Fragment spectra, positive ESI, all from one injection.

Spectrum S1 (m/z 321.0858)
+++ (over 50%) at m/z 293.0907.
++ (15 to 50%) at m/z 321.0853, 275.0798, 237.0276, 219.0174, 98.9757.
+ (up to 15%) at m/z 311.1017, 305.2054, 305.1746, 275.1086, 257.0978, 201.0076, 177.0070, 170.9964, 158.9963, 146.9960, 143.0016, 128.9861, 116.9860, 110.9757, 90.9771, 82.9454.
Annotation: Reads as metal adduct ion. Eluted at 138 s.

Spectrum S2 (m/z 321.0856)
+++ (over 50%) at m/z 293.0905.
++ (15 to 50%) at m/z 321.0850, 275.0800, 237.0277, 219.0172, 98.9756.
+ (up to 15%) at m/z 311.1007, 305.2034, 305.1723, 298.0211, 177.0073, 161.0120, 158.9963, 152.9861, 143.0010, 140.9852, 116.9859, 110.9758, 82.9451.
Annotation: Reads as metal adduct ion. Eluted at 127 s.

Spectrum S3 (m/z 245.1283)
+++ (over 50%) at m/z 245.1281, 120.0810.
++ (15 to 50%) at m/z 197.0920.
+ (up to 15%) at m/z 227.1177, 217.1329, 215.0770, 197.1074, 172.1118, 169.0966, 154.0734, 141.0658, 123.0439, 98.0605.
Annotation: Tentatively cyclo(L-Phe-D-Pro), O=C1NC(Cc2ccccc2)C(=O)N2CCCC12 or a related isomer (C14H16N2O2, [M+H]+). Class: Carboxylic acids and derivatives. Eluted at 121 s.
Fragment ions: 245.1281: C14H17N2O2+ (precursor); 227.1177: C14H15N2O+; 217.1329: C13H17N2O+; 197.1074: C13H13N2+; 172.1118: C12H14N+; 169.0966: C8H13N2O2+; 154.0734: C7H10N2O2+•; 141.0658: C6H9N2O2+; 123.0439: C7H7O2+; 120.0810: C8H10N+; 98.0605: C5H8NO+
Possible structures for C14H16N2O2 [M+H]+ (probability): 52% cyclo(L-Phe-D-Pro), O=C1NC(Cc2ccccc2)C(=O)N2CCCC12; 4% O=C1NC(=O)C(Cc2ccccc2)N2CCCC12; 44% something else

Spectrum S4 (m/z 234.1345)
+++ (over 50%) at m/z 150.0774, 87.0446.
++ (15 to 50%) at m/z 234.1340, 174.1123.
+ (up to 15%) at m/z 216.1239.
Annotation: Likely formula C11H15N5O ([M+H]+, ion C11H16N5O+). This scan alone may not settle the call. Eluted at 143 s.
Fragment ions: 234.1340: C11H16N5O+ (precursor); 216.1239: C11H14N5+; 150.0774: C6H8N5+
Possible structures for C11H15N5O [M+H]+ (probability): 29% 2-methyl-4-[(9-methylpurin-6-yl)amino]but-2-en-1-ol, CC(=CCNc1ncnc2c1ncn2C)CO; 4% 2-methyl-4-[(7-methylpurin-6-yl)amino]but-2-en-1-ol, CC(=CCNc1ncnc2ncn(C)c12)CO; 4% CC(=CCNc1ncn(C)c2ncnc1-2)CO (in silico); 63% something else

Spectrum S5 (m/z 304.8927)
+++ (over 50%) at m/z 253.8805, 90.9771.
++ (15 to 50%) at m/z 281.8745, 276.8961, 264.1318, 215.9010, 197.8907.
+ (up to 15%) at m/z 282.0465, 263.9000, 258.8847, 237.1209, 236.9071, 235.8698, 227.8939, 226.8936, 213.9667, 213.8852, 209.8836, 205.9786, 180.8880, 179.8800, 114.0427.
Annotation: Reads as inorganic or metal-containing ion. Eluted at 143 s.

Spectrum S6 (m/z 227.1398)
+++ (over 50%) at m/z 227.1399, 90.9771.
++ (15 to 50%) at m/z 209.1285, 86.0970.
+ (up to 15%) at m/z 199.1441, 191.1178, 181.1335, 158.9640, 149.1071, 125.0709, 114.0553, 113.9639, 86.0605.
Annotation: Likely formula C11H18N2O3 ([M+H]+, ion C11H19N2O3+). Class: Carboxylic acids and derivatives. Eluted at 142 s.
Fragment ions: 227.1399: C11H19N2O3+ (precursor); 209.1285: C11H17N2O2+; 199.1441: C10H19N2O2+; 191.1178: C11H15N2O+; 181.1335: C10H17N2O+; 149.1071: C9H13N2+; 125.0709: C6H9N2O+; 114.0553: C5H8NO2+; 86.0970: C5H12N+; 86.0605: C4H8NO+
Possible structures for C11H18N2O3 [M+H]+ (probability): 9% cyclo(L-Leu-L-4-Hyp), CC(C)CC1NC(=O)C2CC(O)CN2C1=O; 8% CCC(C)C1NC(=O)C2CC(O)CN2C1=O; 7% CC(C)CC1NC(=O)C2C(O)CCN2C1=O; 3% CC(C)CC1N=C(O)C2CCC(O)N2C1=O; 73% something else

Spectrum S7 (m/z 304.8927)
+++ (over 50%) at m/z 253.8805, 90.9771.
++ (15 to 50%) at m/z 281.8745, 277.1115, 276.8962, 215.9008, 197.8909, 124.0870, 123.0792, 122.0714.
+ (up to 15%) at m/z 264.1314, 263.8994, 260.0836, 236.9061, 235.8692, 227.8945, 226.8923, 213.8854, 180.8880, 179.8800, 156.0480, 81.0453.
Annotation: Reads as inorganic or metal-containing ion. Eluted at 127 s.

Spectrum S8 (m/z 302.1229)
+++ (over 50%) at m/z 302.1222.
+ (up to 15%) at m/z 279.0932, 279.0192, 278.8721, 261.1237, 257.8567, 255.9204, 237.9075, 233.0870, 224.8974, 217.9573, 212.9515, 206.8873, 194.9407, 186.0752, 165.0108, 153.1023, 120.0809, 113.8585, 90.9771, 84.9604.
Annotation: Tentative composition C12H17N5NaO3+. Another ion of the same compound would help confirm this. Eluted at 122 s.

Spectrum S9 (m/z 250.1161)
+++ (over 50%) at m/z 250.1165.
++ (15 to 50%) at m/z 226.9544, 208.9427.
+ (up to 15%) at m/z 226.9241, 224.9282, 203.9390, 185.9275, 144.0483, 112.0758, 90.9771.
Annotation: The ion is C10H17N3NaO3+. Another ion of the same compound would help confirm this. Eluted at 122 s.

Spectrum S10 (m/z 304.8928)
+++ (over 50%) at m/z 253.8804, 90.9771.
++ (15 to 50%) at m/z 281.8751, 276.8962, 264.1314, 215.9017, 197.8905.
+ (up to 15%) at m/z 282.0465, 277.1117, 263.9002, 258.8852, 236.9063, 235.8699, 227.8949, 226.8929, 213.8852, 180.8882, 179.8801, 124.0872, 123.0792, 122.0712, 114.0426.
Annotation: Reads as inorganic or metal-containing ion. Eluted at 137 s.

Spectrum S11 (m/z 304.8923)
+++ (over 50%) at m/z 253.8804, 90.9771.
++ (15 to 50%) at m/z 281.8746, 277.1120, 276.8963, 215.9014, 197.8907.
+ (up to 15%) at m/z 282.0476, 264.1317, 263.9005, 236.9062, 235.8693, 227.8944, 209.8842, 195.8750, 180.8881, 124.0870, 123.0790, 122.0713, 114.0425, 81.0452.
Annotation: Reads as inorganic or metal-containing ion. Eluted at 132 s.

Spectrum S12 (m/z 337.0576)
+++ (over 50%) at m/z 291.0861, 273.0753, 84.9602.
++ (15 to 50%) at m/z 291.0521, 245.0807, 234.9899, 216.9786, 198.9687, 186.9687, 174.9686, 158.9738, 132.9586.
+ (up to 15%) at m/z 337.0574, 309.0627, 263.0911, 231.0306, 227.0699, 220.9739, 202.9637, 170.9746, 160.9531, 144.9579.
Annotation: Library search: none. No confident formula. Neutral losses: CO to 309.0627, CH2O2 to 291.0521. Eluted at 130 s.

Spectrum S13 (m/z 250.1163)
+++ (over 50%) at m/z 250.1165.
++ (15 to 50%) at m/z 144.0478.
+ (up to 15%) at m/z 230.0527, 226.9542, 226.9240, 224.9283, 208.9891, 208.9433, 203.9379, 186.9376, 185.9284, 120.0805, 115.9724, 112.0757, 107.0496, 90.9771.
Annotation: The ion is C10H17N3NaO3+. Another ion of the same compound would help confirm this. Eluted at 116 s.

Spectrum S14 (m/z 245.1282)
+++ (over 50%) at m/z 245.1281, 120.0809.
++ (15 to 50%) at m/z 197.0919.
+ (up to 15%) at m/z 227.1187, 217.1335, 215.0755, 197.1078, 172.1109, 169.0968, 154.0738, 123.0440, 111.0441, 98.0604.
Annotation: Tentatively cyclo(L-Phe-D-Pro), O=C1NC(Cc2ccccc2)C(=O)N2CCCC12 or a related isomer (C14H16N2O2, [M+H]+). Class: Carboxylic acids and derivatives. Eluted at 115 s.
Fragment ions: 245.1281: C14H17N2O2+ (precursor); 227.1187: C14H15N2O+; 217.1335: C13H17N2O+; 197.1078: C13H13N2+; 169.0968: C8H13N2O2+; 154.0738: C7H10N2O2+•; 123.0440: C7H7O2+; 120.0809: C8H10N+; 111.0441: C6H7O2+; 98.0604: C5H8NO+
Possible structures for C14H16N2O2 [M+H]+ (probability): 52% cyclo(L-Phe-D-Pro), O=C1NC(Cc2ccccc2)C(=O)N2CCCC12; 4% O=C1NC(=O)C(Cc2ccccc2)N2CCCC12; 44% something else

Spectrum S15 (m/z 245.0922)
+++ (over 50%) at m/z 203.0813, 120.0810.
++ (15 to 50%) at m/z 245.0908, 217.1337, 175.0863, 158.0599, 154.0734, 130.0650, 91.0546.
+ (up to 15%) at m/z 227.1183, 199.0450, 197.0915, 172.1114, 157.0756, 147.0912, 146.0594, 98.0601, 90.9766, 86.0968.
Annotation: Tentative composition C13H13N2O3+. Eluted at 145 s.
Fragment ions: 245.0908: C13H13N2O3+ (precursor); 203.0813: C11H11N2O2+; 175.0863: C10H11N2O+; 158.0599: C10H8NO+; 157.0756: C10H9N2+; 154.0734: C7H10N2O2+•; 147.0912: C9H11N2+; 146.0594: C9H8NO+; 130.0650: C9H8N+; 120.0810: C8H10N+; 98.0601: C5H8NO+; 91.0546: C7H7+
Possible structures (probability): 25% O=C(O)CC1NC(=O)C(Cc2ccccc2)NC1=O as [M+H-H2O]+; 4% 1-acetyl-3-benzylidenepiperazine-2,5-dione, CC(=O)N1CC(=O)NC(=Cc2ccccc2)C1=O as [M+H]+; 71% something else

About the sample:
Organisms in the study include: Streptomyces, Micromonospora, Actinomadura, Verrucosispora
Mass spectrometer: Q Exactive
Time: 7 days
Material: bacterial culture crude extract
Strain: PTE-021
Medium: medium A1
Method: Q Exactive, C18, positive mode
Extract: ethyl acetate
Data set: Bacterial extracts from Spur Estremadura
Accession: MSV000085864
